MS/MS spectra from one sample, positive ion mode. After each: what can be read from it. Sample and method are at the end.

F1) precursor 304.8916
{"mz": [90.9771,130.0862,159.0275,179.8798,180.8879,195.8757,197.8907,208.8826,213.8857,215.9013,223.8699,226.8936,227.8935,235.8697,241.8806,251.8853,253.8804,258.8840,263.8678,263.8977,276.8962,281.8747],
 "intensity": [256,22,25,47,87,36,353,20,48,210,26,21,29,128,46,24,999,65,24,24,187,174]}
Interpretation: Reads as inorganic or metal-containing ion. Estimated probability 0.80. Elutes at 1.2 min.

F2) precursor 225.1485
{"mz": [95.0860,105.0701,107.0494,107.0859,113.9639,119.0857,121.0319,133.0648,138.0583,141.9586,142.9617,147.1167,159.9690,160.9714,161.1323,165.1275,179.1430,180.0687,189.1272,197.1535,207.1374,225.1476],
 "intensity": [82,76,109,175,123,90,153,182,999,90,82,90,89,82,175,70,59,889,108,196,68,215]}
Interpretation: Ion formula probably C13H21O3+. Some main peaks are unassigned, so the spectrum may be mixed. Elutes at 1.1 min.

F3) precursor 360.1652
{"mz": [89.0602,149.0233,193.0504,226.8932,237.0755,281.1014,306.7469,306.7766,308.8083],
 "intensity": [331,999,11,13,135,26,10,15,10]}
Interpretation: [M+NH4]+ of C16H22O8; a weak lead is bis[2-(2-hydroxyethoxy)ethyl] benzene-1,2-dicarboxylate, O=C(OCCOCCO)c1ccccc1C(=O)OCCOCCO or something close to it. Class: Benzene and substituted derivatives. Estimated probability 0.52. Elutes at 1.1 min.
Annotated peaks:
149.0233 C8H5O3+
89.0602 C4H9O2+
Candidates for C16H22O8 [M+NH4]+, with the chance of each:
bis[2-(2-hydroxyethoxy)ethyl] benzene-1,2-dicarboxylate, O=C(OCCOCCO)c1ccccc1C(=O)OCCOCCO 0.27
something else 0.73

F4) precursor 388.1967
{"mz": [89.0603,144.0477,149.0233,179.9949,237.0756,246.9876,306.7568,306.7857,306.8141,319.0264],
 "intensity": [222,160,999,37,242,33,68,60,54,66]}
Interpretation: C18H30NO8+; most likely C18H26O8 as [M+NH4]+. No structure assigned. This scan alone may not settle the call. Estimated probability 0.72. Elutes at 1.1 min.
Annotated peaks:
149.0233 C8H5O3+
89.0603 C4H9O2+

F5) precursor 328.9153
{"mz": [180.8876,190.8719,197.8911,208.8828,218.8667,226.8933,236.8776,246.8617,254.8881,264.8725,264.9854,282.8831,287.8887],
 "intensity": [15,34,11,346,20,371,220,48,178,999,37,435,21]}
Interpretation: Reads as inorganic or metal-containing ion. Estimated probability 0.80. Elutes at 1.1 min.

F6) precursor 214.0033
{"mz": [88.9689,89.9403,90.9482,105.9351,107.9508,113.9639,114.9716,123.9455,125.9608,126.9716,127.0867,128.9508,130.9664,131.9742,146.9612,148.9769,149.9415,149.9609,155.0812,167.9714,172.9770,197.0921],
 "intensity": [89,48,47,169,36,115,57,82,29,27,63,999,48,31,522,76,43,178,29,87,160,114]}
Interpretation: Reads as inorganic or metal-containing ion. Estimated probability 0.80. Elutes at 1.1 min.

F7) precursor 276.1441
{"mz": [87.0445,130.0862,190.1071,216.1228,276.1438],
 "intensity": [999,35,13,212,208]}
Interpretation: [M+H]+ of C12H21NO6, probably 2-[bis(2-acetyloxyethyl)amino]ethyl acetate, CC(=O)OCCN(CCOC(C)=O)CCOC(C)=O. Estimated probability 0.76. Elutes at 1.1 min.
Annotated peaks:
276.1438 C12H22NO6+ precursor
216.1228 C10H18NO4+ from *CCN(CCOC(C)=O)CCOC(C)=O
87.0445 C4H7O2+ from *CCOC(C)=O
Candidates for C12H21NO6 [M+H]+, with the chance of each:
2-[bis(2-acetyloxyethyl)amino]ethyl acetate, CC(=O)OCCN(CCOC(C)=O)CCOC(C)=O 0.76
something else 0.24

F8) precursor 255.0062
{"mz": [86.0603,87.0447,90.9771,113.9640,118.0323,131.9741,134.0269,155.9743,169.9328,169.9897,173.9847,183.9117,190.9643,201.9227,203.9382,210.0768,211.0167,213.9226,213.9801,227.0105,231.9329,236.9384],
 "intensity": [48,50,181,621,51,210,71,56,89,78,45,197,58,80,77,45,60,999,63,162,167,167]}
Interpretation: Reads as inorganic or metal-containing ion. Estimated probability 0.80. Elutes at 1.1 min.

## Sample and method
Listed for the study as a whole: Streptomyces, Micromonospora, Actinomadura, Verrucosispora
Instrument: Q Exactive
Study design: Marine actinomycete strains isolated from sediments were cultured under identical conditions and their ethyl acetate crude extracts profiled by untargeted LC-MS/MS. The study compares metabolite profiles across strains and genera to assess the influence of taxonomy.
Run details: material: bacterial culture crude extract; extract: ethyl acetate; method: Q Exactive, C18, positive mode; medium: medium A1; time: 7 days; strain: PTE-001
Title: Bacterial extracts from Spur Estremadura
